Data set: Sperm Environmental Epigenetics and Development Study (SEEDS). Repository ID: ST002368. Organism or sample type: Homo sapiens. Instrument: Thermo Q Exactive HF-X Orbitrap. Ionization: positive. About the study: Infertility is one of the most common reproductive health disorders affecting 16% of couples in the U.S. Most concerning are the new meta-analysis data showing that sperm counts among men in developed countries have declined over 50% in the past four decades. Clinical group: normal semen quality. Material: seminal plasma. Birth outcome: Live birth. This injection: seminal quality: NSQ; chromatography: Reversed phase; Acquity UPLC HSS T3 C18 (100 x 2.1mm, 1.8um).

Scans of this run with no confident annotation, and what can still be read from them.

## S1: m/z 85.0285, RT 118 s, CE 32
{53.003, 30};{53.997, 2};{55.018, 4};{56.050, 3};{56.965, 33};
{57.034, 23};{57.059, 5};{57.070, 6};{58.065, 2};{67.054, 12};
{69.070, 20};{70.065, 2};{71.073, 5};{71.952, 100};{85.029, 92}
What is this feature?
Best ion formula, uncertain: C4H5O2+. Another ion of the same compound would help confirm this. The spectrum may be mixed.

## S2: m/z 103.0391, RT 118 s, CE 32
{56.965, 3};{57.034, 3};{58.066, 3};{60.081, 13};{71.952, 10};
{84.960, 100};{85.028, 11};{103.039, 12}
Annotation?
Likely formula C4H6O3 ([M+H]+, ion C4H7O3+). Much of the strong signal is not assigned to this ion. The spectrum may be mixed.

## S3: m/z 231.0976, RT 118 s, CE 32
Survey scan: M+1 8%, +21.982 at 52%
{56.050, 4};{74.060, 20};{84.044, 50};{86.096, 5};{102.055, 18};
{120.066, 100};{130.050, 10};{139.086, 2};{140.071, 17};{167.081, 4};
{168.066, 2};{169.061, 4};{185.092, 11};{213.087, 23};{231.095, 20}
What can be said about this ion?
Tentatively Glu-Thr, CC(O)C(NC(=O)C(N)CCC(=O)O)C(=O)O or a related isomer (C9H16N2O6, [M+H-H2O]+). Likely class: Carboxylic acids and derivatives.
Chance of each structure: 0.25 CC(O)C(NC(=O)C1CCC(=O)N1)C(=O)O as [M+H]+; 0.20 Glu-Thr, CC(O)C(NC(=O)C(N)CCC(=O)O)C(=O)O as [M+H-H2O]+; 0.04 gamma-glutamylthreonine, CC(O)C(NC(=O)CCC(N)C(=O)O)C(=O)O as [M+H-H2O]+; 0.51 not listed
Assigned peaks: 213.087 = C9H13N2O4+ (H2O lost); 185.092 = C8H13N2O3+ (CH2O2 lost); 167.081 = C8H11N2O2+ (CH2O2 + H2O lost); 140.071 = C7H10NO2+ (C2H5NO3 lost); 130.050 = C5H8NO3+; 120.066 = C4H10NO3+; 102.055 = C4H8NO2+; 86.096 = C5H12N+; 84.044 = C4H6NO+; 74.060 = C3H8NO+; 56.050 = C3H6N+

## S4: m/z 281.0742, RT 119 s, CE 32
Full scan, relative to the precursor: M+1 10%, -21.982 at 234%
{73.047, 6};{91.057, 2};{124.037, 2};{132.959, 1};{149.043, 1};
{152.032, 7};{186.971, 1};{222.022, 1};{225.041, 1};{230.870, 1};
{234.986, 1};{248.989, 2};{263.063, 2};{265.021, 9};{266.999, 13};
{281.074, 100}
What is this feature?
Composition C10H14N2NaO6+; not identified further. Another ion of the same compound would help confirm this.

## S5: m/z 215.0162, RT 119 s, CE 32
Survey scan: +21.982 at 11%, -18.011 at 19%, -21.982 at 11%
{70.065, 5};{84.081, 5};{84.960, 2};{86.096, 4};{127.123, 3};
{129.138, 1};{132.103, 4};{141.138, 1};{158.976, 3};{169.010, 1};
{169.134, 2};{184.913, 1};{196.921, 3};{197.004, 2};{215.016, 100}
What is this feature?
Reads as inorganic or metal-containing ion. A better scan would help confirm this.

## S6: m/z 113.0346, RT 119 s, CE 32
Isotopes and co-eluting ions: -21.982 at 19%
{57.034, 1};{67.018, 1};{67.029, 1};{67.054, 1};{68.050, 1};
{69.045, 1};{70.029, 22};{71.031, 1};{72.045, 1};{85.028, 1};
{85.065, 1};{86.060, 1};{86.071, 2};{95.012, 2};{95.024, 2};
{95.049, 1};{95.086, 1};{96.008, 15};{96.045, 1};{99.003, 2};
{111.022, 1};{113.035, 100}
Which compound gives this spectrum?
[M+H]+ of C4H4N2O2; best candidate, uncertain: Uracil, O=c1cc[nH]c(=O)[nH]1. A better scan would help confirm this.
Chance of each structure for C4H4N2O2 [M+H]+: 0.62 Uracil, O=c1cc[nH]c(=O)[nH]1; 0.38 not listed
Assigned peaks: 113.035 = C4H5N2O2+ (precursor); 96.008 = C4H2NO2+ (NH3 lost); 95.024 = C4H3N2O+ (H2O lost); 70.029 = C3H4NO+ (HNCO lost); 57.034 = C3H5O+ (CN2O lost)

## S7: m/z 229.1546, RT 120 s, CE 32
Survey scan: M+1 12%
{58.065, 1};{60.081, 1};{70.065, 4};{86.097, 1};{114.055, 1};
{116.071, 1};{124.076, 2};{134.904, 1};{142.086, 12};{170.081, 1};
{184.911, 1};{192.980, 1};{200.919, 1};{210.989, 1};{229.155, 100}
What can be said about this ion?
[M]+ of C11H21N2O3; best candidate, uncertain: Tmap, CC(C(=O)N1CCCC1C(=O)[O-])[N+](C)(C)C. Likely class: Carboxylic acids and derivatives.
Chance of each structure for C11H20N2O3 [M]+: 0.69 Tmap, CC(C(=O)N1CCCC1C(=O)[O-])[N+](C)(C)C; 0.31 not listed
Assigned peaks: 229.155 = C11H21N2O3+ (precursor); 170.081 = C8H12NO3+ (C3H9N lost); 142.086 = C7H12NO2+ (C4H9NO lost); 124.076 = C7H10NO+; 116.071 = C5H10NO2+; 114.055 = C5H8NO2+; 86.097 = C5H12N+; 70.065 = C4H8N+; 60.081 = C3H10N+; 58.065 = C3H8N+

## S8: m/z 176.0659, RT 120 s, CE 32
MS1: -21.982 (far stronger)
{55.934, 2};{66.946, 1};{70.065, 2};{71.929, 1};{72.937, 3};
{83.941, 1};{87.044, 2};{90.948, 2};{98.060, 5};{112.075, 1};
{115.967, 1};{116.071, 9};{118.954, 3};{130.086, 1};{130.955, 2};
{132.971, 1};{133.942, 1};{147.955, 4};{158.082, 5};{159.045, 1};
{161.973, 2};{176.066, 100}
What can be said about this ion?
Reads as inorganic or metal-containing ion. A better scan would help confirm this.

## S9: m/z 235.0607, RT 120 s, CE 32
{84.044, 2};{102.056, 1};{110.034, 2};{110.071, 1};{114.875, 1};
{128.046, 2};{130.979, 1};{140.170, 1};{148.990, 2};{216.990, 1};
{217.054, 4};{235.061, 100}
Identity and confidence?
Likely iron adduct ion: FeC6H17N3O3+. A better scan would help confirm this.

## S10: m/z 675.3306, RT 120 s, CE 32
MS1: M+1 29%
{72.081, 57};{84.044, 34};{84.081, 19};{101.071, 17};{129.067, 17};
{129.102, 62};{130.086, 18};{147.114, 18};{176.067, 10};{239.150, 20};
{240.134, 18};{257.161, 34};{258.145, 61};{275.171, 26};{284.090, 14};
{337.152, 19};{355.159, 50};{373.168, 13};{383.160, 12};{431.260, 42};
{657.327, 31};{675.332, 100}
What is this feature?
By mass alone: 130.086 C6H12NO2+, 129.102 C6H13N2O+, 101.071 C4H9N2O+, 84.081 C5H10N+, 84.044 C4H6NO+, 72.081 C4H10N+.

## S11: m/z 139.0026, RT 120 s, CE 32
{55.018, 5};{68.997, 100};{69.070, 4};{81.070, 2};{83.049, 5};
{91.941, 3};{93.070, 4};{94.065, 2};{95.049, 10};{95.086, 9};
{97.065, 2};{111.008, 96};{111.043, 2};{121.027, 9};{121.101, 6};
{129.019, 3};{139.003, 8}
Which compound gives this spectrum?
Best ion formula, uncertain: C6H3O4+. A better scan would help confirm this.
Chance of each structure: 0.04 3-hydroxy-7-oxabicyclo[4.1.0]hepta-1(6),3-diene-2,5-dione, O=c1cc(O)c(=O)c2oc1=2 as [M+H]+; 0.03 cyclohex-5-ene-1,2,3,4-tetrone, O=c1ccc(=O)c(=O)c1=O as [M+H]+; 0.03 2,5-Furandicarboxylic acid, O=C(O)c1ccc(C(=O)O)o1 as [M+H-H2O]+; 0.90 not listed
Assigned peaks: 139.003 = C6H3O4+ (precursor); 111.008 = C5H3O3+ (CO lost); 68.997 = C3HO2+ (C3H2O2 lost); 55.018 = C3H3O+ (C3O3 lost)

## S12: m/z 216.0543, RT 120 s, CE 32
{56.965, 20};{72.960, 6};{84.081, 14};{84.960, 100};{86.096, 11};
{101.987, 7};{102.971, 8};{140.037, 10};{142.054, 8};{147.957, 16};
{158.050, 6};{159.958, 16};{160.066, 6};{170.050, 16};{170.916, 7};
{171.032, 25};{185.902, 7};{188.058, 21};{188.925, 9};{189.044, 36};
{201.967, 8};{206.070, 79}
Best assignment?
Likely calcium adduct ion: CaC7H14NO4+.

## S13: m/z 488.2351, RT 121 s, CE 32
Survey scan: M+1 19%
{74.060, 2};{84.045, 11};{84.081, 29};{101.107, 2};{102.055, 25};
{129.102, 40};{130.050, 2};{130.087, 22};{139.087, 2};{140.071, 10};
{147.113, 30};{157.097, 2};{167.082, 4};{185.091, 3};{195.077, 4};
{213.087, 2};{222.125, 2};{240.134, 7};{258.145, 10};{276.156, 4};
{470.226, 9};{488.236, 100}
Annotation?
Likely formula C20H33N5O9 ([M+H]+, ion C20H34N5O9+). Likely class: Polypeptides.
Chance of each structure: 0.09 CC(O)C(NC(=O)C1CCC(=O)N1)C(=O)NC(CCC(=O)O)C(=O)NC(CCCCN)C(=O)O as [M+H]+ (in silico); 0.04 CC(O)C(NC(=O)C(N)CCC(=O)O)C(=O)NC(CCC(=O)O)C(=O)NC(CCCCN)C(=O)O as [M+H-H2O]+ (in silico); 0.87 not listed
Assigned peaks: 488.236 = C20H34N5O9+ (precursor); 470.226 = C20H32N5O8+ (H2O lost); 276.156 = C11H22N3O5+; 258.145 = C11H20N3O4+; 240.134 = C11H18N3O3+; 213.087 = C9H13N2O4+; 195.077 = C9H11N2O3+; 167.082 = C8H11N2O2+; 157.097 = C7H13N2O2+; 147.113 = C6H15N2O2+; 140.071 = C7H10NO2+; 139.087 = C7H11N2O+; 130.087 = C6H12NO2+; 130.050 = C5H8NO3+; 129.102 = C6H13N2O+; 102.055 = C4H8NO2+; 84.081 = C5H10N+; 84.045 = C4H6NO+; 74.060 = C3H8NO+

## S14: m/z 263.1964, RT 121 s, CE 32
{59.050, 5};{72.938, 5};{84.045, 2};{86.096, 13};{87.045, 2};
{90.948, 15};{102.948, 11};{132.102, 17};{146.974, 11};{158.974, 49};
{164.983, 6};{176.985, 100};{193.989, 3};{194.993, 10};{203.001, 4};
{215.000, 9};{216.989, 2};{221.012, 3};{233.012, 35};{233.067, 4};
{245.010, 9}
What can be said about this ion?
Composition C12H27N2O4+; not identified further. A better scan would help confirm this. Much of the strong signal is not assigned to this ion. The spectrum may be mixed.

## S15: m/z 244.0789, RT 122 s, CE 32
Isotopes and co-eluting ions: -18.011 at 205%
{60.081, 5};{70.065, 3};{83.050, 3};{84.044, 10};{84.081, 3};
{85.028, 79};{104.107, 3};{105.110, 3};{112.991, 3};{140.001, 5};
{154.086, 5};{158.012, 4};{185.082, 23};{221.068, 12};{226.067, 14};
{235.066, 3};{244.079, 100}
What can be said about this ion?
Tentatively N-acetylglucosamine, CC(=O)NC1C(O)OC(CO)C(O)C1O or a related isomer (C8H15NO6, [M+Na]+).
Chance of each structure for C8H15NO6 [M+Na]+: 0.23 N-acetylglucosamine, CC(=O)NC1C(O)OC(CO)C(O)C1O; 0.07 N-Acetyl-D-Mannosamine, CC(=O)NC(C=O)C(O)C(O)C(O)CO; 0.04 2-ethanimidoyl-6-(hydroxymethyl)oxane-2,3,4,5-tetrol, CC(=N)C1(O)OC(CO)C(O)C(O)C1O; 0.04 CN(C=O)C1C(O)OC(CO)C(O)C1O; 0.62 not listed
Assigned peaks: 244.079 = C8H15NNaO6+ (precursor); 85.028 = C4H5O2+; 84.044 = C4H6NO+; 60.081 = C3H10N+
